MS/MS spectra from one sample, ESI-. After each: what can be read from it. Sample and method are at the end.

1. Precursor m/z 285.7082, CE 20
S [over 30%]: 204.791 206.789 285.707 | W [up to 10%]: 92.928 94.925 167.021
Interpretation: Reads as inorganic or metal-containing ion. Estimated probability 0.80.

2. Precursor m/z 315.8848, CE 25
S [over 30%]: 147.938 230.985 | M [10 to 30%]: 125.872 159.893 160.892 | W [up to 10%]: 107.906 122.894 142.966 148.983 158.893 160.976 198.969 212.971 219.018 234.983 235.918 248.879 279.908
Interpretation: Reads as inorganic or metal-containing ion. Estimated probability 0.80.

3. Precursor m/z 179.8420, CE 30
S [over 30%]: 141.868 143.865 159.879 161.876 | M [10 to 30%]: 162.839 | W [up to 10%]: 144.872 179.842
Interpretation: Reads as inorganic or metal-containing ion. Estimated probability 0.80.

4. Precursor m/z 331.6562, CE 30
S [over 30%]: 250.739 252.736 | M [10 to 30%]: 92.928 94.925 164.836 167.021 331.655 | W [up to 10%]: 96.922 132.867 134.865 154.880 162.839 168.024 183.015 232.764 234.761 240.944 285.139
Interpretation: Reads as inorganic or metal-containing ion. Estimated probability 0.80.

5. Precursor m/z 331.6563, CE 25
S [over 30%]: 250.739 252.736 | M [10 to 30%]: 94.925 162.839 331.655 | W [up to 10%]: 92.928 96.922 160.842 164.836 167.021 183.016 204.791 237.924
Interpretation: Reads as inorganic or metal-containing ion. Estimated probability 0.80.

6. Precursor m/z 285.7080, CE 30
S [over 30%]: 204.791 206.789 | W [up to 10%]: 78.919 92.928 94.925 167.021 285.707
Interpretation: Reads as inorganic or metal-containing ion. Estimated probability 0.80.

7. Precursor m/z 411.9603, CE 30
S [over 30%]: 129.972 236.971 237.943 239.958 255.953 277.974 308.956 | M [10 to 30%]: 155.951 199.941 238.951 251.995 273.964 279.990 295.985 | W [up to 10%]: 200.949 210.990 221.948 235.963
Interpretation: Reads as inorganic or metal-containing ion. Estimated probability 0.80.

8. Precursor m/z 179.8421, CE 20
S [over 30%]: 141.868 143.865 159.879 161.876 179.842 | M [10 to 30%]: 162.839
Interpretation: Reads as inorganic or metal-containing ion. Estimated probability 0.80.

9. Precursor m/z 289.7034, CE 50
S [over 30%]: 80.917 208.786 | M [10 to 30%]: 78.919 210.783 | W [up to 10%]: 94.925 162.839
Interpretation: Reads as inorganic or metal-containing ion. Estimated probability 0.80.

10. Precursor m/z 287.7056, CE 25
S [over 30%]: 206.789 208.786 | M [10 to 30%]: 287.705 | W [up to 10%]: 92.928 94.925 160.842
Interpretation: Reads as inorganic or metal-containing ion. Estimated probability 0.80.

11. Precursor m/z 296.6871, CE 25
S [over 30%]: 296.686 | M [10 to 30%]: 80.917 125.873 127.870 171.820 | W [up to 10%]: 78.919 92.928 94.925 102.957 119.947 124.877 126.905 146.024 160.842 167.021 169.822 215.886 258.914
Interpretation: Reads as inorganic or metal-containing ion. Estimated probability 0.80.

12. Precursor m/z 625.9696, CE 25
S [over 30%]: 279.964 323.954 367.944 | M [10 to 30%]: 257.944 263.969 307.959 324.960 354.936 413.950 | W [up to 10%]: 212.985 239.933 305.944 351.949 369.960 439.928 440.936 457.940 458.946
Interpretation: Reads as inorganic or metal-containing ion. Estimated probability 0.80.

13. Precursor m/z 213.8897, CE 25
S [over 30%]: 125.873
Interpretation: Reads as inorganic or metal-containing ion. This scan alone may not settle the call. Estimated probability 0.78.

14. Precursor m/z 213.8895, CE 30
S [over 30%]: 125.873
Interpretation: Reads as inorganic or metal-containing ion. This scan alone may not settle the call. Estimated probability 0.78.

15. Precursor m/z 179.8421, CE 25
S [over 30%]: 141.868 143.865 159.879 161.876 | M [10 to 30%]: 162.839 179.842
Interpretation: Reads as inorganic or metal-containing ion. Estimated probability 0.80.

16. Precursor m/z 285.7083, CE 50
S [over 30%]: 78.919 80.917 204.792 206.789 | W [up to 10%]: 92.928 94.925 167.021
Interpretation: Reads as inorganic or metal-containing ion. Estimated probability 0.80.

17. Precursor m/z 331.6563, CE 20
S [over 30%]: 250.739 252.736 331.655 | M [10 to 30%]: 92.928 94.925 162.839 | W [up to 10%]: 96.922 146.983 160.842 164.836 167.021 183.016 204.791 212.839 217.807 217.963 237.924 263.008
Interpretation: Reads as inorganic or metal-containing ion. Estimated probability 0.80.

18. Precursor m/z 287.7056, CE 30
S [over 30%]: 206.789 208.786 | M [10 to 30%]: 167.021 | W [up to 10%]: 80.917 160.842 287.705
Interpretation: Reads as inorganic or metal-containing ion. Estimated probability 0.80.

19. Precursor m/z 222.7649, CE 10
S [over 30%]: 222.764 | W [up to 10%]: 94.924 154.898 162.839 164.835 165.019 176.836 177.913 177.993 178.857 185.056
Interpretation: Reads as inorganic or metal-containing ion. Estimated probability 0.65.

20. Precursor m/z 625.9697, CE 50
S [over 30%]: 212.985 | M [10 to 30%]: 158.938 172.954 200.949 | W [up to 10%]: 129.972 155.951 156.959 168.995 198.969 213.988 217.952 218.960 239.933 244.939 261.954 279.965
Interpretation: Reads as inorganic or metal-containing ion. Estimated probability 0.65.

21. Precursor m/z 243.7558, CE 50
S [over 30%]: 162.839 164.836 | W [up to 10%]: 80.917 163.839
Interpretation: Reads as inorganic or metal-containing ion. Estimated probability 0.80.

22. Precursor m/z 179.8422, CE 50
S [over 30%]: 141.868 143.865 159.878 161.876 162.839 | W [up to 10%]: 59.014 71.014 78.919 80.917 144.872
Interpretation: Reads as inorganic or metal-containing ion. Estimated probability 0.80.

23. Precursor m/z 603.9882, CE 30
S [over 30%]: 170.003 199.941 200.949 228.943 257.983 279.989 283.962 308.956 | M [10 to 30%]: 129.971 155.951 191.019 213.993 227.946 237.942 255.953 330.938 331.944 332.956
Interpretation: Reads as inorganic or metal-containing ion. Estimated probability 0.80.

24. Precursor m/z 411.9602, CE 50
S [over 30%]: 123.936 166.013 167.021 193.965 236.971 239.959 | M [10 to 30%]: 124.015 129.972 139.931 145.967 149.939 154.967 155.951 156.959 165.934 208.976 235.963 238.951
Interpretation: Reads as inorganic or metal-containing ion. Estimated probability 0.65.

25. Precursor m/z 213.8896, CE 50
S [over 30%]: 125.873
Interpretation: Reads as inorganic or metal-containing ion. This scan alone may not settle the call. Estimated probability 0.78.

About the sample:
Organism listed for the study: Homo sapiens
Data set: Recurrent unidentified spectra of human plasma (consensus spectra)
